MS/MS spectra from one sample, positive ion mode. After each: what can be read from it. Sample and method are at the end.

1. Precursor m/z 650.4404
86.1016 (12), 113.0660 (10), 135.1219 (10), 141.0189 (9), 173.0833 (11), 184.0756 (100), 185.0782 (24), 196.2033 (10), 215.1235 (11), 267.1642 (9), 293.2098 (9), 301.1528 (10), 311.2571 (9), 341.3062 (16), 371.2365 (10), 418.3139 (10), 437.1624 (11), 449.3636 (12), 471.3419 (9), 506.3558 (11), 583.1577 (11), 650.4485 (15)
Assigned ions: 449.3636 C28H49O4+, 418.3139 C22H44NO6+, 371.2365 C20H36O4P+, 341.3062 C21H41O3+, 311.2571 C19H35O3+, 184.0756 C12H10NO+. Tentatively the lipid PC 25:1;O (C33H64NO9P, [M+H]+). Confidence 0.57. Elutes at 7.9 min.

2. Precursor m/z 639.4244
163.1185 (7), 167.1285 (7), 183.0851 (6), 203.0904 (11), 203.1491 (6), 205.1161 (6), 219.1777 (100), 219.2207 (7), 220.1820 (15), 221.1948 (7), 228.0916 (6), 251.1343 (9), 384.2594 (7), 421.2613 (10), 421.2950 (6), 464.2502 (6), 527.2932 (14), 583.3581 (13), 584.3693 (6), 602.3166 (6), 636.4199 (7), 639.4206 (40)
Tentative composition C39H59O7+. Another ion of the same compound would help confirm this. Much of the strong signal is not assigned to this ion. Elutes at 8.6 min.

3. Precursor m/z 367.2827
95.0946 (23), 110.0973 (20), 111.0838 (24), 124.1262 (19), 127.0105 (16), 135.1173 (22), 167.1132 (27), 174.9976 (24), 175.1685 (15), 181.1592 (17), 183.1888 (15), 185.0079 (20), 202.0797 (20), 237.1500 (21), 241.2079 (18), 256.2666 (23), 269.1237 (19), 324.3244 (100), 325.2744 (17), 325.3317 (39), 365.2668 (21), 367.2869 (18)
Small ions: 135.1173 C10H15+, 110.0973 C7H12N+. No formula scored well. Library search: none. Elutes at 9.1 min.

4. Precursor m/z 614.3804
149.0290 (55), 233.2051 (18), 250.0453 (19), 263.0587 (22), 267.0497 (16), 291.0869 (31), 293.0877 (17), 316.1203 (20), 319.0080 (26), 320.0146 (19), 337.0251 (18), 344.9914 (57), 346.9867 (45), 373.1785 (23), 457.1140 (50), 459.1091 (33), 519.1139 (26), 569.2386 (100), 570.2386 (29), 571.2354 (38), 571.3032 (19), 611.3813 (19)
No formula scored well. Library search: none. Elutes at 9.9 min.

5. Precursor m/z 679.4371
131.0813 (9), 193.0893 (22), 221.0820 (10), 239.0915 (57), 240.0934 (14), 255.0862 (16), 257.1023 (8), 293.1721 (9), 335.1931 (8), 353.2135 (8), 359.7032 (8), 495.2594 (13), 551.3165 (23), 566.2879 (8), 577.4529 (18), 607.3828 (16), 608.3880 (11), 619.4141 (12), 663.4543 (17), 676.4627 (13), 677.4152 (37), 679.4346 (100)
Losses from the precursor: C2H4O2 to 619.4141. Small ions: 131.0813 C5H11N2O2+. No formula scored well. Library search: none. Elutes at 10.2 min.

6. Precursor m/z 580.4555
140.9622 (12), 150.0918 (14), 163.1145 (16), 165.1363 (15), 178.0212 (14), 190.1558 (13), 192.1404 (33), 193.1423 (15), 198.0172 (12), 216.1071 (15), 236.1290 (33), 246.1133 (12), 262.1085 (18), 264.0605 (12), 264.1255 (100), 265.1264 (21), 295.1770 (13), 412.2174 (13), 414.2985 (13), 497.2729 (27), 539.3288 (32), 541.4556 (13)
Tentative composition C34H62NO6+. Another ion of the same compound would help confirm this. Elutes at 10.5 min.

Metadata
Source: Mus musculus
Acquired on: maXis
Preparation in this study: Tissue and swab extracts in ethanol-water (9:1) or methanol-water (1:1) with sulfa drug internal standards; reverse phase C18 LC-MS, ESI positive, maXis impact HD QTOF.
Health: healthy
Genotype: specific pathogen free
Method: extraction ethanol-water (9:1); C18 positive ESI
Sex: female
Extract: ethanol-water (9:1)
Data set: 3D Germ Free and Specific Pathogen Free Mice
Tags: mouse
